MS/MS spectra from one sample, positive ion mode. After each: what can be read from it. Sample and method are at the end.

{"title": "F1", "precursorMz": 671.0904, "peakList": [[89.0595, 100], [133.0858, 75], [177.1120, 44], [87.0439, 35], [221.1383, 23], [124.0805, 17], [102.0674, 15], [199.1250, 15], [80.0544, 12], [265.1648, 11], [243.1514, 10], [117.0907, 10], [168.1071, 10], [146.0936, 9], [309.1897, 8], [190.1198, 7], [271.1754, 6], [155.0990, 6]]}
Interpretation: Fragments with one fitting formula: 133.0858 C6H13O3+, 117.0907 C6H13O2+, 89.0595 C4H9O2+, 87.0439 C4H7O2+. Possible markers: 133.0858 (polyethylene glycol unit), 89.0595 (polyethylene glycol unit). No confident formula. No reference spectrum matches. Observed at 8.9 min.

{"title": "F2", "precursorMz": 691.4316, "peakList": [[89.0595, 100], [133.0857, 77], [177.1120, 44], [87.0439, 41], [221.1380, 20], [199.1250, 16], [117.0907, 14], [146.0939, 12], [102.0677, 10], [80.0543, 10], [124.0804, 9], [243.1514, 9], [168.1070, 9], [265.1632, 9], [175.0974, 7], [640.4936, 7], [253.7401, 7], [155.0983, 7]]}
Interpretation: Fragments with one fitting formula: 133.0857 C6H13O3+, 117.0907 C6H13O2+, 89.0595 C4H9O2+, 87.0439 C4H7O2+. Possible markers: 133.0857 (polyethylene glycol unit), 89.0595 (polyethylene glycol unit). No confident formula. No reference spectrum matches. Observed at 8.9 min.

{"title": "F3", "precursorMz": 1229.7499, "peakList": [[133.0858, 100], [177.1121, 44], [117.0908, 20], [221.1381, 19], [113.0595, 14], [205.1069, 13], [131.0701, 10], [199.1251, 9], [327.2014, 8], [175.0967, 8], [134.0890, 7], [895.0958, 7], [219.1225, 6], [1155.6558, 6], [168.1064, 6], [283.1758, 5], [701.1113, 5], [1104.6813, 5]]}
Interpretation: Fragments with one fitting formula: 133.0858 C6H13O3+, 131.0701 C6H11O3+, 117.0908 C6H13O2+, 113.0595 C6H9O2+. Possible markers: 133.0858 (polyethylene glycol unit). No confident formula. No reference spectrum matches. Observed at 8.9 min.

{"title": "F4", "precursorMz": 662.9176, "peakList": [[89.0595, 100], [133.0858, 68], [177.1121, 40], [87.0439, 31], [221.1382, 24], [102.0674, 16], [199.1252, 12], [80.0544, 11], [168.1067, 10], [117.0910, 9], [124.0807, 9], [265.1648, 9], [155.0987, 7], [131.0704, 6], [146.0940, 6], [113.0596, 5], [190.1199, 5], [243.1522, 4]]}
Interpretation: Fragments with one fitting formula: 133.0858 C6H13O3+, 131.0704 C6H11O3+, 117.0910 C6H13O2+, 113.0596 C6H9O2+, 89.0595 C4H9O2+, 87.0439 C4H7O2+. Possible markers: 133.0858 (polyethylene glycol unit), 89.0595 (polyethylene glycol unit). No confident formula. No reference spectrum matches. Observed at 8.9 min.

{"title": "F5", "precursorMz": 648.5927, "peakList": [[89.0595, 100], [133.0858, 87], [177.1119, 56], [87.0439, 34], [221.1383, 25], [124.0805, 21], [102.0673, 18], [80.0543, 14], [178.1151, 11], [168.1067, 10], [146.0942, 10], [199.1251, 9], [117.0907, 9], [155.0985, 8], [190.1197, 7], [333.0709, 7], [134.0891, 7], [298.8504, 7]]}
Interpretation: Fragments with one fitting formula: 133.0858 C6H13O3+, 117.0907 C6H13O2+, 89.0595 C4H9O2+, 87.0439 C4H7O2+. Possible markers: 133.0858 (polyethylene glycol unit), 89.0595 (polyethylene glycol unit). No confident formula. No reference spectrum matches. Observed at 9.0 min.

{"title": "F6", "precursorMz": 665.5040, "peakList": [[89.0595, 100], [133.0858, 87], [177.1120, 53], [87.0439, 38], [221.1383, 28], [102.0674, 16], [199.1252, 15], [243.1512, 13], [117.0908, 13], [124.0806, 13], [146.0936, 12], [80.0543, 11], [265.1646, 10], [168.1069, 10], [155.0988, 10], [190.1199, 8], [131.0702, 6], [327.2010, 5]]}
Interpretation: Fragments with one fitting formula: 133.0858 C6H13O3+, 131.0702 C6H11O3+, 117.0908 C6H13O2+, 89.0595 C4H9O2+, 87.0439 C4H7O2+. Possible markers: 133.0858 (polyethylene glycol unit), 89.0595 (polyethylene glycol unit). No confident formula. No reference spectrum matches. Observed at 9.0 min.

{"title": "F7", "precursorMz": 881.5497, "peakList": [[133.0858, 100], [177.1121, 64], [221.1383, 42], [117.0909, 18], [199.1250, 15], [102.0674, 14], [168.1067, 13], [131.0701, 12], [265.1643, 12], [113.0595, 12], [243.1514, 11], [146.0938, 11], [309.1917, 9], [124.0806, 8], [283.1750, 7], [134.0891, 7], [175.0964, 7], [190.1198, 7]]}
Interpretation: Fragments with one fitting formula: 133.0858 C6H13O3+, 131.0701 C6H11O3+, 117.0909 C6H13O2+, 113.0595 C6H9O2+. Possible markers: 133.0858 (polyethylene glycol unit). No confident formula. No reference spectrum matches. Observed at 9.0 min.

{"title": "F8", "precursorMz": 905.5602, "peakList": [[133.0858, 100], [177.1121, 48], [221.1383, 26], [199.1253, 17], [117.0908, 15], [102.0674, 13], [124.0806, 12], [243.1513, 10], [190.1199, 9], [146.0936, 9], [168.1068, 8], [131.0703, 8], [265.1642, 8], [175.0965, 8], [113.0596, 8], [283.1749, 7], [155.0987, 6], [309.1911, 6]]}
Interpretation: Fragments with one fitting formula: 133.0858 C6H13O3+, 131.0703 C6H11O3+, 117.0908 C6H13O2+, 113.0596 C6H9O2+. Possible markers: 133.0858 (polyethylene glycol unit). No confident formula. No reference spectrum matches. Observed at 9.0 min.

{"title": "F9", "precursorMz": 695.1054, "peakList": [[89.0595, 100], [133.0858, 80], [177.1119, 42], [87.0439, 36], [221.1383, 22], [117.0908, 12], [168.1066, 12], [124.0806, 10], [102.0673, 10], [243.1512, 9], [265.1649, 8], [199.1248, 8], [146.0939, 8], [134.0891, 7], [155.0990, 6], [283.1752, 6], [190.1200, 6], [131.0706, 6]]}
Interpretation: Fragments with one fitting formula: 133.0858 C6H13O3+, 131.0706 C6H11O3+, 117.0908 C6H13O2+, 89.0595 C4H9O2+, 87.0439 C4H7O2+. Possible markers: 133.0858 (polyethylene glycol unit), 89.0595 (polyethylene glycol unit). No confident formula. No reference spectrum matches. Observed at 9.0 min.

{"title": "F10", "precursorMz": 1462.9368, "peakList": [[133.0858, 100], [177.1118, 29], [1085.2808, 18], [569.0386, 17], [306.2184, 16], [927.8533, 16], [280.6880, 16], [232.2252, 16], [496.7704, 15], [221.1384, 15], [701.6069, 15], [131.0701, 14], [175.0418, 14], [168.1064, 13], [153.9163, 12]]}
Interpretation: Fragments with one fitting formula: 133.0858 C6H13O3+, 131.0701 C6H11O3+. Possible markers: 133.0858 (polyethylene glycol unit). No confident formula. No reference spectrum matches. Observed at 9.1 min.

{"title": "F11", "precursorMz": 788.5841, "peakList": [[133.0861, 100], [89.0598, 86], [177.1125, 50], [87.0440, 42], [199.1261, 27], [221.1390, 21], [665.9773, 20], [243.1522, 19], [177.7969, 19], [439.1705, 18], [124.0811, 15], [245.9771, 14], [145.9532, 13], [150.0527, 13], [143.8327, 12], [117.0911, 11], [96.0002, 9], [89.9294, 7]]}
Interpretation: Fragments with one fitting formula: 133.0861 C6H13O3+, 117.0911 C6H13O2+, 89.0598 C4H9O2+, 87.0440 C4H7O2+. Possible markers: 133.0861 (polyethylene glycol unit), 89.0598 (polyethylene glycol unit). No confident formula. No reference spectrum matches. Observed at 9.1 min.

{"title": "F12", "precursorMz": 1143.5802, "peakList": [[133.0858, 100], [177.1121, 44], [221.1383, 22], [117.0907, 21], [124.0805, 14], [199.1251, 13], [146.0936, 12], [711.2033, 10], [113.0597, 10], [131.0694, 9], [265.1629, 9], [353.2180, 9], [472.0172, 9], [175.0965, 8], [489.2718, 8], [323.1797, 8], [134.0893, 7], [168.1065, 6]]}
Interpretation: Fragments with one fitting formula: 133.0858 C6H13O3+, 117.0907 C6H13O2+, 113.0597 C6H9O2+. Possible markers: 133.0858 (polyethylene glycol unit). No confident formula. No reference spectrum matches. Observed at 9.1 min.

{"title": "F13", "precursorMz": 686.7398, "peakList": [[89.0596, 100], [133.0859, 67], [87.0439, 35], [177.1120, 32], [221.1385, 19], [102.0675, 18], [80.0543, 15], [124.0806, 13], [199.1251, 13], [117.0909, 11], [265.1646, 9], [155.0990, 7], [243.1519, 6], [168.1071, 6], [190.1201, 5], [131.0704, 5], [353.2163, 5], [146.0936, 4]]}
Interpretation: Fragments with one fitting formula: 133.0859 C6H13O3+, 131.0704 C6H11O3+, 117.0909 C6H13O2+, 89.0596 C4H9O2+, 87.0439 C4H7O2+. Possible markers: 133.0859 (polyethylene glycol unit), 89.0596 (polyethylene glycol unit). No confident formula. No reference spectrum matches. Observed at 9.1 min.

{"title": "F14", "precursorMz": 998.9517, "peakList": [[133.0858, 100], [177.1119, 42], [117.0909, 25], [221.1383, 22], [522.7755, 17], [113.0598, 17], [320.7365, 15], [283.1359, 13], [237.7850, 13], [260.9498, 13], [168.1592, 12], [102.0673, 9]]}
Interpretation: Fragments with one fitting formula: 133.0858 C6H13O3+, 117.0909 C6H13O2+, 113.0598 C6H9O2+. Possible markers: 133.0858 (polyethylene glycol unit). No confident formula. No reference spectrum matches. Observed at 9.1 min.

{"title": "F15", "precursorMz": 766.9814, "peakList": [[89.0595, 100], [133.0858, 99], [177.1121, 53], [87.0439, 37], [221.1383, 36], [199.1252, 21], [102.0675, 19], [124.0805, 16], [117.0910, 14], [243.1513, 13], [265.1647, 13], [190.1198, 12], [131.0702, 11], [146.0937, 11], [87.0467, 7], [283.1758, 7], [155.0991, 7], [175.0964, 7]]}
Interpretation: Fragments with one fitting formula: 133.0858 C6H13O3+, 131.0702 C6H11O3+, 117.0910 C6H13O2+, 89.0595 C4H9O2+, 87.0439 C4H7O2+. Possible markers: 133.0858 (polyethylene glycol unit), 89.0595 (polyethylene glycol unit). No confident formula. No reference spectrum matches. Observed at 9.1 min.

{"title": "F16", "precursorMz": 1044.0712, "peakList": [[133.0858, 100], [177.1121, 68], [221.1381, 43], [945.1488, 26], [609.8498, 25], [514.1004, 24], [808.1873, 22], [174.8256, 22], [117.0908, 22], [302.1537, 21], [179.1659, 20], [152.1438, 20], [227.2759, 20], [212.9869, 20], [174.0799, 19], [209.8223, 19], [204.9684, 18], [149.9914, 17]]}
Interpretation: Fragments with one fitting formula: 133.0858 C6H13O3+, 117.0908 C6H13O2+. Possible markers: 133.0858 (polyethylene glycol unit). No confident formula. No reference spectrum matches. Observed at 9.1 min.

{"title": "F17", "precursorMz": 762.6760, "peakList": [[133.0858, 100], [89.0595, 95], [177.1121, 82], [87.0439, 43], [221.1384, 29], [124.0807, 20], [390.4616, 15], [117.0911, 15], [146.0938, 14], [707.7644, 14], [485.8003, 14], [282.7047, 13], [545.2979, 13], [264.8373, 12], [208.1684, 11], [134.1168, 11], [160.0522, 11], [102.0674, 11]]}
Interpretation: Fragments with one fitting formula: 133.0858 C6H13O3+, 117.0911 C6H13O2+, 89.0595 C4H9O2+, 87.0439 C4H7O2+. Possible markers: 133.0858 (polyethylene glycol unit), 89.0595 (polyethylene glycol unit). No confident formula. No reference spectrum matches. Observed at 9.1 min.

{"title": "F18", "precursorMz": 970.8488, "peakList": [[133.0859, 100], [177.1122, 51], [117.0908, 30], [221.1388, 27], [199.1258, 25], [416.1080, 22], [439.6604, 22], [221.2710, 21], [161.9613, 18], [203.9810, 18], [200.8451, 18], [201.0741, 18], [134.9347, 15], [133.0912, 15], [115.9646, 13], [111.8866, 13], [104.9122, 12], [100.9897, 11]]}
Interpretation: Fragments with one fitting formula: 133.0859 C6H13O3+, 117.0908 C6H13O2+. Possible markers: 133.0859 (polyethylene glycol unit). No confident formula. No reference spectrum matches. Observed at 9.1 min.

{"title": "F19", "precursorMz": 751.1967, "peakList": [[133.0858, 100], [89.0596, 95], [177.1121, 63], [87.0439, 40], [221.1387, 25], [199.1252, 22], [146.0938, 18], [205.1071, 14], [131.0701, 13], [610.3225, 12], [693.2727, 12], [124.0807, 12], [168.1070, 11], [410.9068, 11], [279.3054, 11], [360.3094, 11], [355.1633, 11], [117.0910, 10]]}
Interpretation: Fragments with one fitting formula: 133.0858 C6H13O3+, 131.0701 C6H11O3+, 117.0910 C6H13O2+, 89.0596 C4H9O2+, 87.0439 C4H7O2+. Possible markers: 133.0858 (polyethylene glycol unit), 89.0596 (polyethylene glycol unit). No confident formula. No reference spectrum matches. Observed at 9.1 min.

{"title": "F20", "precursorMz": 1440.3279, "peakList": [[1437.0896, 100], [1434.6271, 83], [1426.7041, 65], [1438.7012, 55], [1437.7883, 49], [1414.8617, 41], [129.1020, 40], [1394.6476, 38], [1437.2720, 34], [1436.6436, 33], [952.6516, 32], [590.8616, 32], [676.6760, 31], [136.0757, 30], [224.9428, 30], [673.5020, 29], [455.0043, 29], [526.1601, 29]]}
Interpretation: Fragments with one fitting formula: 136.0757 C8H10NO+, 129.1020 C6H13N2O+. Possible markers: 136.0757 (tyrosine immonium). No confident formula. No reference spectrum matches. Observed at 9.2 min.

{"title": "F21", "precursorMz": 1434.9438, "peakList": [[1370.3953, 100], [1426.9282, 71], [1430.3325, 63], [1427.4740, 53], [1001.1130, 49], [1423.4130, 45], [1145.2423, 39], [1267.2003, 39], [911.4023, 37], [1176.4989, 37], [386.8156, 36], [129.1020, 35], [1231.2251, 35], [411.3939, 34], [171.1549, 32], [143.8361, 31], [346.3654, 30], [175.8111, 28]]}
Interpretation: Fragments with one fitting formula: 129.1020 C6H13N2O+. No confident formula. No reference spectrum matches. Observed at 9.2 min.

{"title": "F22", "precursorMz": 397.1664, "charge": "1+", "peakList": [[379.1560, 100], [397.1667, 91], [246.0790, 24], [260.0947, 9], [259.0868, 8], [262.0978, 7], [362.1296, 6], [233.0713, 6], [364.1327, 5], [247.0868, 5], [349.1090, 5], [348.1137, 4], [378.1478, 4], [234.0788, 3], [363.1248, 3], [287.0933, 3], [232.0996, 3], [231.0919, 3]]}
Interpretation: C24H21N4O2+; most likely C24H20N4O2 as [M+H]+. No structure assigned. (p = 0.88). Observed at 9.3 min.
Annotated peaks: m/z 233.0713 C15H9N2O+ loss of C9H12N2O; m/z 246.0790 C16H10N2O+•; m/z 247.0868 C16H11N2O+ loss of C8H10N2O; m/z 259.0868 C17H11N2O+ loss of C7H10N2O; m/z 262.0978 C16H12N3O+ loss of C8H9NO; m/z 349.1090 C22H13N4O+ loss of C2H8O; m/z 379.1560 C24H19N4O+ loss of H2O; m/z 397.1667 precursor

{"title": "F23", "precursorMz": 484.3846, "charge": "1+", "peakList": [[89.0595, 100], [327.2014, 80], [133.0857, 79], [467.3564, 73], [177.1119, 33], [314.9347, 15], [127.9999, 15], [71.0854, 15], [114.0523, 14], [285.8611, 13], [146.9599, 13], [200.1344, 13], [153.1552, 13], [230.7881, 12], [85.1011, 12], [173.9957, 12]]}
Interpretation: Best ion formula, uncertain: C24H54NO8+. The call may need more than this one scan. (p = 0.78). Observed at 9.3 min.
Annotated peaks: m/z 71.0854 C5H11+; m/z 85.1011 C6H13+; m/z 89.0595 C4H9O2+; m/z 133.0857 C6H13O3+; m/z 177.1119 C8H17O4+; m/z 327.2014 C14H31O8+ loss of C10H23N; m/z 467.3564 C24H51O8+ loss of NH3
Ranked candidates for C24H50O8 [M+NH4]+: CCCCCCCCCCC(O)COCCOCCOCCOCCOCCOCCO, p=35%; OCCCCCCCCCCCCOCCOCCOCCOCCOCCOCCO, p=3%; something else, p=62%

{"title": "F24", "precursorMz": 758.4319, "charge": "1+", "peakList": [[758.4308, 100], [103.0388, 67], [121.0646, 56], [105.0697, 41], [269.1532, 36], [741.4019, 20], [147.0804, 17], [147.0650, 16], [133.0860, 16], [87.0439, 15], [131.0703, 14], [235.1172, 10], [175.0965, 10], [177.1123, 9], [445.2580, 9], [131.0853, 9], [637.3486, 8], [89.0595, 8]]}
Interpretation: Best ion formula, uncertain: C38H64NO14+. (p = 0.59). Observed at 9.3 min.
Annotated peaks: m/z 87.0439 C4H7O2+; m/z 89.0595 C4H9O2+; m/z 103.0388 C4H7O3+; m/z 105.0697 C8H9+; m/z 121.0646 C8H9O+; m/z 131.0703 C6H11O3+; m/z 131.0853 C10H11+; m/z 133.0860 C6H13O3+; m/z 147.0650 C6H11O4+; m/z 147.0804 C10H11O+; m/z 175.0965 C8H15O4+; m/z 177.1123 C8H17O4+; m/z 235.1172 C10H19O6+; m/z 269.1532 C18H21O2+; m/z 445.2580 C26H37O6+; m/z 758.4308 precursor
Ranked candidates for C38H60O14 [M+NH4]+: CCCCCCCC(=O)OC1C(=CC(=O)OC)CC2CC(CO)OC(=O)CC(O)CC3CC(O)CC(CC4CCOC(C=CC(C)(C)C1(O)O2)O4)O3, p=14%; something else, p=86%

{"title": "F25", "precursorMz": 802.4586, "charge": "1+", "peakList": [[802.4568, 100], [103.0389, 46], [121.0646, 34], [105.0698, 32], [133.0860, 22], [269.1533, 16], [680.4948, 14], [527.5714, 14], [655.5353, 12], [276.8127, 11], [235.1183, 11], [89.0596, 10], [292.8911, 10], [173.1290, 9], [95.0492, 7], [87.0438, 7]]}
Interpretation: Fragments with one fitting formula: 133.0860 C6H13O3+, 121.0646 C8H9O+, 105.0698 C8H9+, 103.0389 C4H7O3+, 95.0492 C6H7O+, 89.0596 C4H9O2+, 87.0438 C4H7O2+. Possible markers: 133.0860 (polyethylene glycol unit), 89.0596 (polyethylene glycol unit). No confident formula. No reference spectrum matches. Observed at 9.4 min.

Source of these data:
MS platform: Orbitrap Fusion Lumos
Sample: run type: blank; method: C18 reverse phase, positive ESI, Orbitrap Fusion Lumos
Project: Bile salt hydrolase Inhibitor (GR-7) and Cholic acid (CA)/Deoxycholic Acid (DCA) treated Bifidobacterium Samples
